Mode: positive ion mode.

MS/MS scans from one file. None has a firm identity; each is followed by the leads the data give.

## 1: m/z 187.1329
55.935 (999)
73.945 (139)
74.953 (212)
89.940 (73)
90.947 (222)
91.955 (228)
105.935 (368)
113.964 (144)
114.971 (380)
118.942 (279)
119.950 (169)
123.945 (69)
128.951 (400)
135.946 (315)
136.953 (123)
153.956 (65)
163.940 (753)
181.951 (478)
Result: Reads as inorganic or metal-containing ion. Estimated probability 0.80.

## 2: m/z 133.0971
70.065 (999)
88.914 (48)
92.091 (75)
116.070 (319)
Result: Likely formula C5H12N2O2 ([M+H]+, ion C5H13N2O2+). Likely class: Carboxylic acids and derivatives. Estimated probability 0.82.
Structure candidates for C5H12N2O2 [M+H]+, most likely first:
- Ornithine, NCCCC(N)C(=O)O: 0.27
- something else: 0.73
Peaks:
- 116.070 C5H10NO2+ (NH3 lost)
- 70.065 C4H8N+ (CH5NO2 lost)

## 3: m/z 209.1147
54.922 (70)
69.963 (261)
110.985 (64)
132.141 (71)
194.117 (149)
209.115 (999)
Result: Tentative composition C10H18NaO3+.

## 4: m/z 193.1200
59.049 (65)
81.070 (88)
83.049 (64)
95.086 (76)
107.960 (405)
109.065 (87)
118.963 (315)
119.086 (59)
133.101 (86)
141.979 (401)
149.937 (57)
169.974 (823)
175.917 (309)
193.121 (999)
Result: Fragments with one fitting formula: 119.086 C9H11+, 95.086 C7H11+, 83.049 C5H7O+, 81.070 C6H9+, 59.049 C3H7O+. No formula scored well. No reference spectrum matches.

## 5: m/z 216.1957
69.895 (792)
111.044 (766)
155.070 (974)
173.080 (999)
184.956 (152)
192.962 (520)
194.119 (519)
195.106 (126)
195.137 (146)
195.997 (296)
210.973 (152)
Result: Tentative composition C12H26NO2+. Much of the strong signal is not assigned to this ion.

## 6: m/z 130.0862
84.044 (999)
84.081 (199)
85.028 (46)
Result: Tentatively Pipecolic acid, O=C(O)C1CCCCN1 (C6H11NO2, [M+H]+). Likely class: Carboxylic acids and derivatives. Estimated probability 0.65.
Structure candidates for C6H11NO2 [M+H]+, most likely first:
- Pipecolic acid, O=C(O)C1CCCCN1: 0.65
- something else: 0.35
Peaks:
- 85.028 C4H5O2+ (C2H7N lost)
- 84.081 C5H10N+ (CH2O2 lost)
- 84.044 C4H6NO+ (C2H6O lost)

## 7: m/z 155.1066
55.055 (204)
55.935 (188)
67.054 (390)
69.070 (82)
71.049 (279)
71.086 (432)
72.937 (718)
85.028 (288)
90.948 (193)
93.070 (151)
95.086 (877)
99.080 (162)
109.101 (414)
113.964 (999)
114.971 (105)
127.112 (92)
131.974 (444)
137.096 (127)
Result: Ion formula C9H15O2+; adduct and structure open. Estimated probability 1.00.
Structure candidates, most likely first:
- 5-pentyl-3H-furan-2-one, CCCCCC1=CCC(=O)O1 as [M+H]+: 0.10
- 4-oxononanoic acid, CCCCCC(=O)CCC(=O)O as [M+H-H2O]+: 0.06
- something else: 0.84
Peaks:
- 137.096 C9H13O+ (H2O lost)
- 127.112 C8H15O+ (CO lost)
- 109.101 C8H13+ (CH2O2 lost)
- 99.080 C6H11O+ (C3H4O lost)
- 95.086 C7H11+ (C2H4O2 lost)
- 93.070 C7H9+ (C2H6O2 lost)
- 85.028 C4H5O2+ (C5H10 lost)
- 71.086 C5H11+ (C4H4O2 lost)
- 71.049 C4H7O+ (C5H8O lost)
- 69.070 C5H9+ (C4H6O2 lost)
- 67.054 C5H7+ (C4H8O2 lost)
- 55.055 C4H7+

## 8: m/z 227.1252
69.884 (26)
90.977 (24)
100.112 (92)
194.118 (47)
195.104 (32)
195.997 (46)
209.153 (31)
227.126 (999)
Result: Tentative composition C10H20NaO4+. The call may need more than this one scan.

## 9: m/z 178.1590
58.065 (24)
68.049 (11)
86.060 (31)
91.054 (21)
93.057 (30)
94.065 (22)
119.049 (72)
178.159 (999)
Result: Likely formula C12H19N ([M+H]+, ion C12H20N+). Estimated probability 0.74.
Peaks:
- 178.159 C12H20N+ precursor
- 94.065 C6H8N+ (C6H12 lost)
- 93.057 C6H7N+•
- 91.054 C7H7+ (C5H13N lost)
- 68.049 C4H6N+
- 58.065 C3H8N+

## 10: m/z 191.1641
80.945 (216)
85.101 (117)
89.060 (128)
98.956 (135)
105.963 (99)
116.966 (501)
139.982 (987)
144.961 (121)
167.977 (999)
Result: Reads as inorganic or metal-containing ion. Estimated probability 0.80.

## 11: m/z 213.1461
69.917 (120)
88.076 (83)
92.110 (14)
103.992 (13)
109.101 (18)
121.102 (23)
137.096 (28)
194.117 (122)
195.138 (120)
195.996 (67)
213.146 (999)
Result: Fragments with one fitting formula: 137.096 C9H13O+. No formula scored well. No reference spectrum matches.

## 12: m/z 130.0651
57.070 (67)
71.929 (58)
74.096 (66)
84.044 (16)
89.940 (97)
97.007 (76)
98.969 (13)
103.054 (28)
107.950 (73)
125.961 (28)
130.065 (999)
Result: Tentative composition C9H8N+. The call may need more than this one scan.

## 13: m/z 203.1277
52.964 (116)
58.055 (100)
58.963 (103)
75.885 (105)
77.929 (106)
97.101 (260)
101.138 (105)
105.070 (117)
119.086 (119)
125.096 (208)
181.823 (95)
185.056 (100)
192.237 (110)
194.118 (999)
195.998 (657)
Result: Fragments with one fitting formula: 125.096 C8H13O+, 97.101 C7H13+. No formula scored well. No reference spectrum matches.

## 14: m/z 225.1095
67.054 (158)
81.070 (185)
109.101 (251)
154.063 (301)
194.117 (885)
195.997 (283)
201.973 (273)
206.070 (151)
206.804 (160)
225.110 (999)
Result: Fragments with one fitting formula: 109.101 C8H13+, 81.070 C6H9+, 67.054 C5H7+. No formula scored well. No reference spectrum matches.

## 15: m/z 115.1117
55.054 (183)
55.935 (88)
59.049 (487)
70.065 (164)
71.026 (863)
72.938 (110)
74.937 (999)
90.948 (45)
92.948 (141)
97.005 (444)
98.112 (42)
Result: Precursor loses C4H8 to 59.049. Fragments with one fitting formula: 70.065 C4H8N+, 59.049 C3H7O+, 55.054 C4H7+. Possible markers: 70.065 (proline immonium). No formula scored well. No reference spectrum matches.

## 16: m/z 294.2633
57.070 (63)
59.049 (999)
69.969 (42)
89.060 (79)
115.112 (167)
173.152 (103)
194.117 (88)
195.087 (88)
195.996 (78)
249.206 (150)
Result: Precursor loses C2H7N to 249.206. Fragments with one fitting formula: 89.060 C4H9O2+, 59.049 C3H7O+, 57.070 C4H9+. No formula scored well. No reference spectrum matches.

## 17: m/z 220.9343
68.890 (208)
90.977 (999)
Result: Reads as inorganic or metal-containing ion. Estimated probability 0.65.

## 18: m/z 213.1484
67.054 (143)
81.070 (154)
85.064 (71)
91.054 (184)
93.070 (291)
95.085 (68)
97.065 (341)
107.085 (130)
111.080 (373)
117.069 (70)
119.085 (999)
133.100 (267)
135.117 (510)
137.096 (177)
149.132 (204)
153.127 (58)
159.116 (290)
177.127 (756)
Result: Likely formula C12H20O3 ([M+H]+, ion C12H21O3+). Estimated probability 0.86.
Peaks:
- 177.127 C12H17O+ (2 H2O lost)
- 159.116 C12H15+ (3 H2O lost)
- 153.127 C10H17O+ (C2H4O2 lost)
- 149.132 C11H17+ (CH2O2 + H2O lost)
- 137.096 C9H13O+ (C3H8O2 lost)
- 135.117 C10H15+ (C2H6O3 lost)
- 133.100 C10H13+ (C2H8O3 lost)
- 119.085 C9H11+ (C3H10O3 lost)
- 117.069 C9H9+ (C3H12O3 lost)
- 111.080 C7H11O+
- 107.085 C8H11+
- 97.065 C6H9O+
- 95.085 C7H11+
- 93.070 C7H9+
- 91.054 C7H7+
- 85.064 C5H9O+
- 81.070 C6H9+
- 67.054 C5H7+

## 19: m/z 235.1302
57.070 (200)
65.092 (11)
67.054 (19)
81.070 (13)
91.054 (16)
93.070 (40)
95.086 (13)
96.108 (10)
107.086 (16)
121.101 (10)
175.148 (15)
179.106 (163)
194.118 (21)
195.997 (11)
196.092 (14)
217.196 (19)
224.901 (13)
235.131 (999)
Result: Tentative composition C12H20NaO3+. The call may need more than this one scan. Estimated probability 0.77.
Structure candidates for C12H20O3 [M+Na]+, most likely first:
- Dihydrojasmonic Acid, CCCCCC1C(=O)CCC1CC(=O)O: 0.21
- something else: 0.79
Peaks:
- 235.131 C12H20NaO3+ precursor
- 179.106 C11H15O2+ (CH5NaO lost)
- 121.101 C9H13+
- 107.086 C8H11+
- 95.086 C7H11+
- 93.070 C7H9+
- 91.054 C7H7+
- 81.070 C6H9+
- 67.054 C5H7+
- 57.070 C4H9+

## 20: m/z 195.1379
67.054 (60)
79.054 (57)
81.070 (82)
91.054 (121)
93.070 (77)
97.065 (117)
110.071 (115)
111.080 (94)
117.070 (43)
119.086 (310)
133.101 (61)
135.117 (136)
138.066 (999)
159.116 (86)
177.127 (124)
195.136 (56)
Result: Ion formula C12H19O2+; adduct and structure open.

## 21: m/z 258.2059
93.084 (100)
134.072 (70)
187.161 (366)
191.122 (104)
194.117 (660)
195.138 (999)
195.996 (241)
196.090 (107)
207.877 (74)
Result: Tentative composition C14H28NO3+. Much of the strong signal is not assigned to this ion.

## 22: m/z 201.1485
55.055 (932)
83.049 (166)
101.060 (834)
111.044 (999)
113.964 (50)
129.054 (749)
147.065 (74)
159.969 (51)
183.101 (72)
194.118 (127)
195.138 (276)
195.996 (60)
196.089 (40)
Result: Ion formula C11H21O3+; adduct and structure open. Likely class: Fatty Acyls. Estimated probability 1.00.
Peaks:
- 129.054 C6H9O3+ (C5H12 lost)
- 101.060 C5H9O2+
- 83.049 C5H7O+
- 55.055 C4H7+

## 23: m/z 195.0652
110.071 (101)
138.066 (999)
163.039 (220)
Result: Ion formula C10H11O4+; adduct and structure open.

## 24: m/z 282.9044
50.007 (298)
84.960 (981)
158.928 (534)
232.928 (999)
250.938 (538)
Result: Tentative composition C8H5KO3PS2+. Much of the strong signal is not assigned to this ion.

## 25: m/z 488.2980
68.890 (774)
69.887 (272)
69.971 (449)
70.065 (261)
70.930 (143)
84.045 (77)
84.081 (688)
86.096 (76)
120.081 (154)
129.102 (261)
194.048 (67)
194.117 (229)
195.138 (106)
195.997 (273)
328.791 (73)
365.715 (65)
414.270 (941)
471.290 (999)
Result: Fragments with one fitting formula: 129.102 C6H13N2O+, 120.081 C8H10N+, 86.096 C5H12N+, 84.081 C5H10N+, 84.045 C4H6NO+, 70.065 C4H8N+. Possible markers: 120.081 (phenylalanine immonium), 84.081 (lysine or pipecolate immonium), 70.065 (proline immonium). No formula scored well. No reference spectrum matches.

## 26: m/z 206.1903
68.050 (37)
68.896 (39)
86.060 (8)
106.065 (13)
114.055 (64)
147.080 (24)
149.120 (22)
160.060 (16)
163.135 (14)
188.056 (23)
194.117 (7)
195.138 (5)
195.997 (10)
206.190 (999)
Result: Tentative composition C14H24N+. The call may need more than this one scan.

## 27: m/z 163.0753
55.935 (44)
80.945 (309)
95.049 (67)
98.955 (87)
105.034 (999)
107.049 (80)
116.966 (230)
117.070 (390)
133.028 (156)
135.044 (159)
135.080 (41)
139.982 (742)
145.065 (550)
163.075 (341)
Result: Likely formula C10H10O2 ([M+H]+, ion C10H11O2+). Estimated probability 0.78.
Structure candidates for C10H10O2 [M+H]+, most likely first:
- Benzoylacetone, CC(=O)CC(=O)c1ccccc1: 0.06
- 4-oxo-4-phenylbutanal, O=CCCC(=O)c1ccccc1: 0.03
- Allyl benzoate, C=CCOC(=O)c1ccccc1: 0.03
- something else: 0.88
Peaks:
- 163.075 C10H11O2+ precursor
- 145.065 C10H9O+ (H2O lost)
- 135.080 C9H11O+ (CO lost)
- 135.044 C8H7O2+ (C2H4 lost)
- 133.028 C8H5O2+ (C2H6 lost)
- 117.070 C9H9+ (CH2O2 lost)
- 107.049 C7H7O+ (C3H4O lost)
- 105.034 C7H5O+ (C3H6O lost)
- 95.049 C6H7O+ (C4H4O lost)
